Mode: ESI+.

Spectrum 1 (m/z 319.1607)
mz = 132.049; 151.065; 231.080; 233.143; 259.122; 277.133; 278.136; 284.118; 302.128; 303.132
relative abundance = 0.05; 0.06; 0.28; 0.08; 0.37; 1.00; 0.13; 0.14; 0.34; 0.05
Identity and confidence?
Reads as metal adduct ion. Observed at 3.0 min.

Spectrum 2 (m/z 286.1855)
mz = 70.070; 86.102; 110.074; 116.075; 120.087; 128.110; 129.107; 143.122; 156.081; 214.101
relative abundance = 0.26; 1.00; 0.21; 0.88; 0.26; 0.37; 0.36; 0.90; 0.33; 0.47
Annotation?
No confident formula. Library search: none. Observed at 3.0 min.

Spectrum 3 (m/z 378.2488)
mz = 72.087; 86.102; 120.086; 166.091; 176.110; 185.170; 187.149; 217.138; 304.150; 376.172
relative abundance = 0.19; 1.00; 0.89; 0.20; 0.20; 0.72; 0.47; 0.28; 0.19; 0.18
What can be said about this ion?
No confident formula. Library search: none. Observed at 3.7 min.

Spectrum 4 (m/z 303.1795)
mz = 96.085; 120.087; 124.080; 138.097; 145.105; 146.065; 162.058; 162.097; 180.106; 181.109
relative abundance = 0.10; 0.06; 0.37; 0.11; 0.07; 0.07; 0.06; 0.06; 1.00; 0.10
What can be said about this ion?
Tentative composition C11H23N6O4+. The call may need more than this one scan. Much of the strong signal is not assigned to this ion. Observed at 3.8 min.

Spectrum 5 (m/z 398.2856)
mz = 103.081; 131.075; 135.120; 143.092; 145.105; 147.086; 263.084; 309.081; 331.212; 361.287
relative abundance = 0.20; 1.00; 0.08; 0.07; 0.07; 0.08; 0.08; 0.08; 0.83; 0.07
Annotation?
Candidate ion formulas, none certain: C21H40N3O2S+ (score 0.11, explains 62%). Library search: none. Observed at 4.5 min.

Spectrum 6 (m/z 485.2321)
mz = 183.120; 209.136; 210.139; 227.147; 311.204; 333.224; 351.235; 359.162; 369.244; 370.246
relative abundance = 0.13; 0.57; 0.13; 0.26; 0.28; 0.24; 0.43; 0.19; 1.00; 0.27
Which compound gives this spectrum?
Tentative composition C24H38O8P+. Much of the strong signal is not assigned to this ion. Observed at 4.6 min.

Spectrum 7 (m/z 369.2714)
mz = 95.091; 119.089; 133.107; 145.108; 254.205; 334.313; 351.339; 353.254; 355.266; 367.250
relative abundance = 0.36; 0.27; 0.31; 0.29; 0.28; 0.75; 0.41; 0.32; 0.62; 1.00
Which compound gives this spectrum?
No confident formula. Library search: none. Observed at 5.6 min.

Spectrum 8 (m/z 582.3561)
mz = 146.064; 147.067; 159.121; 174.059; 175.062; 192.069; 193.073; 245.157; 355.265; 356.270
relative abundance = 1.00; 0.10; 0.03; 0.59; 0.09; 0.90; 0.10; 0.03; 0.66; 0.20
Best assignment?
Tentative composition C30H50N3O6S+. The selected precursor is its M+2 isotope peak. Observed at 6.3 min.

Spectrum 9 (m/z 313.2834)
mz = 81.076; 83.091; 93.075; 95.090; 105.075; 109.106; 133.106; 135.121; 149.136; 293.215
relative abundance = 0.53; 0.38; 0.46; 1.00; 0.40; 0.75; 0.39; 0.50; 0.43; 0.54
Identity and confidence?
No confident formula. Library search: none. Observed at 6.4 min.

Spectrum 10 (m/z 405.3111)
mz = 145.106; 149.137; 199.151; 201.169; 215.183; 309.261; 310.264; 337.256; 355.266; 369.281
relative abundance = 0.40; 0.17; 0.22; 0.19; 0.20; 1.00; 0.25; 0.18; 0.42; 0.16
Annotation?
Tentative composition C27H42NaO+. This ion alone may not settle the call. Much of the strong signal is not assigned to this ion. Observed at 6.8 min.

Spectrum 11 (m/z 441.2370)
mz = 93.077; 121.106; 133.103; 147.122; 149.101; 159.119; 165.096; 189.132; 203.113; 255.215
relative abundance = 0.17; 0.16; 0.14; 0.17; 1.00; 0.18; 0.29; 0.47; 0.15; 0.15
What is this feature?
Tentative composition C20H33N4O7+. The call may need more than this one scan. Observed at 7.0 min.

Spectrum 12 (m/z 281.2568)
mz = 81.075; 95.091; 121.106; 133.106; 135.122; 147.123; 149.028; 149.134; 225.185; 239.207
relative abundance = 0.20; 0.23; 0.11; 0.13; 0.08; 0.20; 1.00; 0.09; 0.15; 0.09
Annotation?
No confident formula. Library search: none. Observed at 7.1 min.

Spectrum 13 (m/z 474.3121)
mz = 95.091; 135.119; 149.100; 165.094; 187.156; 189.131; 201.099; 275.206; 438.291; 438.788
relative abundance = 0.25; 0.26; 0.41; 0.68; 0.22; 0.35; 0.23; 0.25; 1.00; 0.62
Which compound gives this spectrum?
Precursor loses 2 H2O to 438.291. No confident formula. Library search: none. Observed at 7.2 min.

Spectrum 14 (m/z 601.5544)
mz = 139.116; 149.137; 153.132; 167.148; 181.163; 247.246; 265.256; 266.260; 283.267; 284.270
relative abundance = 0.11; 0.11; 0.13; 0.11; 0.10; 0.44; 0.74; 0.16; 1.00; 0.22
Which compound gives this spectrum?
Candidate ion formulas, none certain: C40H73O3+ (score 0.16, explains 46%). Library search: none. Observed at 7.3 min.

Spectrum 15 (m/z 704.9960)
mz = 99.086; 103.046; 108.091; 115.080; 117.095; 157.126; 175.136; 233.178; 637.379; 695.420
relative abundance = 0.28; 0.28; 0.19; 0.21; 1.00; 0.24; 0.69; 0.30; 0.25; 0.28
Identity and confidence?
No confident formula. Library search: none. Observed at 8.2 min.

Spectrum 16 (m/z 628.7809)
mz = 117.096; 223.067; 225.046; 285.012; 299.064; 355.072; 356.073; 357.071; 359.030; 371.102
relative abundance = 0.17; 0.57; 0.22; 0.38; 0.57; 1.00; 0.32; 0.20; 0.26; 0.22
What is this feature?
Reads as siloxane background ion. Observed at 9.1 min.

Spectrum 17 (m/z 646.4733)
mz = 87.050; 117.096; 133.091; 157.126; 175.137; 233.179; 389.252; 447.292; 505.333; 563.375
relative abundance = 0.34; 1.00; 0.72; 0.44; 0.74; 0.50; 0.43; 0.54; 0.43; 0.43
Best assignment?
Tentative composition C31H68NO12+. The call may need more than this one scan. Much of the strong signal is not assigned to this ion. Observed at 9.2 min.

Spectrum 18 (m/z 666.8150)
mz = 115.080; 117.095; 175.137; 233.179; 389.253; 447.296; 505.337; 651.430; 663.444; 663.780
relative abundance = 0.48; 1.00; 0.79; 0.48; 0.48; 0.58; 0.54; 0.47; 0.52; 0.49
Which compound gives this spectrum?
Reads as inorganic or metal-containing ion. This scan alone may not settle the call. Observed at 10.0 min.

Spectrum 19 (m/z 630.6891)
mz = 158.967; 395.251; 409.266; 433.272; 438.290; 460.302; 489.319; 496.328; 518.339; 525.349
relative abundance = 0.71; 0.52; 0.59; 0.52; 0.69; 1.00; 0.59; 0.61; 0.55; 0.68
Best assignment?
Reads as inorganic or metal-containing ion. This scan alone may not settle the call. Observed at 11.6 min.

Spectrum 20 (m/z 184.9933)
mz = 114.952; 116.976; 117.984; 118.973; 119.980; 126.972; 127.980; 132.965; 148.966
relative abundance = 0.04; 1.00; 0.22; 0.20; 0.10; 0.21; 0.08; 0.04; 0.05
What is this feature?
Reads as inorganic or metal-containing ion. Observed at 12.3 min.

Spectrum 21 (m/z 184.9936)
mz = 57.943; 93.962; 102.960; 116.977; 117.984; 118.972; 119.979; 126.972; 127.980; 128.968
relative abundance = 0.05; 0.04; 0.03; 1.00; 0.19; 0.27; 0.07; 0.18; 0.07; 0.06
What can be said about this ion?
Reads as inorganic or metal-containing ion. Observed at 12.4 min.

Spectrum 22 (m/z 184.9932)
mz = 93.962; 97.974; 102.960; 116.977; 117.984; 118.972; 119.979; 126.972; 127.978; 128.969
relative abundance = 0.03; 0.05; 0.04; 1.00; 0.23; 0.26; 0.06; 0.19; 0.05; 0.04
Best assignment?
Reads as inorganic or metal-containing ion. Observed at 12.4 min.

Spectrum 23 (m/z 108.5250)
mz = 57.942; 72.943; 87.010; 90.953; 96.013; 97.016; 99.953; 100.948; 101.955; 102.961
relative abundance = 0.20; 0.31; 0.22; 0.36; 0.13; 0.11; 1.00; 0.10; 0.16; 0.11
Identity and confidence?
Reads as inorganic or metal-containing ion. Observed at 12.4 min.

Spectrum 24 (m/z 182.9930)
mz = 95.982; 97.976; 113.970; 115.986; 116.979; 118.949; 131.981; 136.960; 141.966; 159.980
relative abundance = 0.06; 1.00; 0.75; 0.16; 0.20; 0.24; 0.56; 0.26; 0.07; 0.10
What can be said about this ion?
Reads as inorganic or metal-containing ion. Observed at 12.5 min.

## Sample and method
Source: Mus musculus
Instrument: impact
Study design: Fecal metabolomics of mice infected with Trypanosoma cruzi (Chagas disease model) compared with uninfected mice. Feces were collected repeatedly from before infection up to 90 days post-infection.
Extract: 50% methanol
Time: day 17 post-infection
Infection phase: post
Method: LC-MS C18 positive ESI, maXis Impact
Health: Chagas disease (infected)
Material: feces
Treatment: Trypanosoma cruzi infection (CL+Luc)
Latitude and longitude as deposited: 32.84 N, 117.26 W
